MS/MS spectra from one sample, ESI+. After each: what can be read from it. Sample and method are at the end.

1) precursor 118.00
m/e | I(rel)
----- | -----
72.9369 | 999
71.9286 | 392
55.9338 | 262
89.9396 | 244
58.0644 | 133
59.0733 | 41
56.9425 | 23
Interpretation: Likely inorganic or metal-containing ion. (p = 0.80). Elutes at 19.8 min.

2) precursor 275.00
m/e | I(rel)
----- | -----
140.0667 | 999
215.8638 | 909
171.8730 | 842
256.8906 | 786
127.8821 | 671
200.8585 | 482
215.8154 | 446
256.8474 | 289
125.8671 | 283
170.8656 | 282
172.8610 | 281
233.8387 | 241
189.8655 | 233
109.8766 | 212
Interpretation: Likely inorganic or metal-containing ion. (p = 0.80). Elutes at 19.9 min.

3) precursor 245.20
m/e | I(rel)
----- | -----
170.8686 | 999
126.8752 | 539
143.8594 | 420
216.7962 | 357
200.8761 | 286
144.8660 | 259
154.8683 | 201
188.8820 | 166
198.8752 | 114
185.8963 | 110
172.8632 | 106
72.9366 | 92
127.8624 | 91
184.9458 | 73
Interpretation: Likely inorganic or metal-containing ion. (p = 0.80). Elutes at 19.9 min.

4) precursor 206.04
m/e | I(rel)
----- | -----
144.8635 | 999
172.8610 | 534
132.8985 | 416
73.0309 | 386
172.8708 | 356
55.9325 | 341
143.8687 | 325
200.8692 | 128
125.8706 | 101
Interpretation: Likely inorganic or metal-containing ion. This scan alone may not settle the call. (p = 0.78). Elutes at 19.9 min.

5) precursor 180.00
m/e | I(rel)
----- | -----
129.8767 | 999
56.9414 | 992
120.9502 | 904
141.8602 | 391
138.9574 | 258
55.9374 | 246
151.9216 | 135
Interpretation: Likely inorganic or metal-containing ion. This scan alone may not settle the call. (p = 0.78). Elutes at 19.8 min.

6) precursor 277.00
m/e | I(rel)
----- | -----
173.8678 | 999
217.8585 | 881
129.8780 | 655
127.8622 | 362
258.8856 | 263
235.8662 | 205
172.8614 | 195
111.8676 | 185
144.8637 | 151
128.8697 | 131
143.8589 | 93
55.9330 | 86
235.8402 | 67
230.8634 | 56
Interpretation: Likely inorganic or metal-containing ion. (p = 0.80). Elutes at 19.8 min.

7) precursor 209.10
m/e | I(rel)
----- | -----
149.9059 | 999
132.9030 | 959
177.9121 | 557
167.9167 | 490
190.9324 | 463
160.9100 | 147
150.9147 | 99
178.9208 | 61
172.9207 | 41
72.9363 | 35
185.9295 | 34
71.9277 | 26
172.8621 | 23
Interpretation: Likely inorganic or metal-containing ion. (p = 0.80). Elutes at 19.8 min.

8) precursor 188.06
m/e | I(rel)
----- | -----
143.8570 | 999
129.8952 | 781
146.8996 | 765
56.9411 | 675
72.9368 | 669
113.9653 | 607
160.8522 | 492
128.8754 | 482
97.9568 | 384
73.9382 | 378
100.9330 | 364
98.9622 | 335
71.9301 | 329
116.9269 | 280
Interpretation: Likely inorganic or metal-containing ion. This scan alone may not settle the call. (p = 0.78). Elutes at 19.9 min.

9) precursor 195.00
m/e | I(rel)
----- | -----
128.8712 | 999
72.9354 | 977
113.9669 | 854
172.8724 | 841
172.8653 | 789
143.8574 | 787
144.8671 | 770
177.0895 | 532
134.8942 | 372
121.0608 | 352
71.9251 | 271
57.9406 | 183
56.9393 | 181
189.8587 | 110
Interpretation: Likely inorganic or metal-containing ion. (p = 0.80). Elutes at 19.8 min.

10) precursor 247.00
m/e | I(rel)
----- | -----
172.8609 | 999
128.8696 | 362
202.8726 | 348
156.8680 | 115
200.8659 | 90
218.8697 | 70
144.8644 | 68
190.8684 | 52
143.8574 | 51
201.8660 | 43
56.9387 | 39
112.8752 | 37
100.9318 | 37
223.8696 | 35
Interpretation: Likely inorganic or metal-containing ion. (p = 0.80). Elutes at 19.9 min.

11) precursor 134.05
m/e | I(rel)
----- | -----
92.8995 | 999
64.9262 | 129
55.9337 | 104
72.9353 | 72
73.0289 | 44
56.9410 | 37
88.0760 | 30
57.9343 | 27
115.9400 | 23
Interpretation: Likely inorganic or metal-containing ion. (p = 0.80). Elutes at 19.9 min.

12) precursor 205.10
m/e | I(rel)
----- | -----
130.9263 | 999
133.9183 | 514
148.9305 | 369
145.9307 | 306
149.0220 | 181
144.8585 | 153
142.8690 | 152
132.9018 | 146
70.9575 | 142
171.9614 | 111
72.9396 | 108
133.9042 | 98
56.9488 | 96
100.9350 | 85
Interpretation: Likely inorganic or metal-containing ion. This scan alone may not settle the call. (p = 0.78). Elutes at 19.8 min.

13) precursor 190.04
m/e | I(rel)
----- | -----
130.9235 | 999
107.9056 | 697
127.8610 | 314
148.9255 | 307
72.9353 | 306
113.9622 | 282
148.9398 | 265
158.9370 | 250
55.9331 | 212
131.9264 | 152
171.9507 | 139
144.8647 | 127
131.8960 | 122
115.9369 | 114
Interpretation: Likely inorganic or metal-containing ion. This scan alone may not settle the call. (p = 0.78). Elutes at 19.9 min.

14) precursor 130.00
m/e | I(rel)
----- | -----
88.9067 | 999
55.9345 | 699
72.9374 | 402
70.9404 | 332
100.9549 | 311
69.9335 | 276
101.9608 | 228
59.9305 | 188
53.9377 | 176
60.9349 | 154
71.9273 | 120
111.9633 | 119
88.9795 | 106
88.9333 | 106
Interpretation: Likely inorganic or metal-containing ion. (p = 0.80). Elutes at 19.8 min.

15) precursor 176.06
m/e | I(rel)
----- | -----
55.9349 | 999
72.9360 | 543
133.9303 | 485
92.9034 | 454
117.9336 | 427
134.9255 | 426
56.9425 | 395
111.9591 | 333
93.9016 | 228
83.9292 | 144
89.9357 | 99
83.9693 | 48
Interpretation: Likely inorganic or metal-containing ion. (p = 0.80). Elutes at 19.9 min.

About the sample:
Instrument: ABI Sciex 5600 TripleTOF
Study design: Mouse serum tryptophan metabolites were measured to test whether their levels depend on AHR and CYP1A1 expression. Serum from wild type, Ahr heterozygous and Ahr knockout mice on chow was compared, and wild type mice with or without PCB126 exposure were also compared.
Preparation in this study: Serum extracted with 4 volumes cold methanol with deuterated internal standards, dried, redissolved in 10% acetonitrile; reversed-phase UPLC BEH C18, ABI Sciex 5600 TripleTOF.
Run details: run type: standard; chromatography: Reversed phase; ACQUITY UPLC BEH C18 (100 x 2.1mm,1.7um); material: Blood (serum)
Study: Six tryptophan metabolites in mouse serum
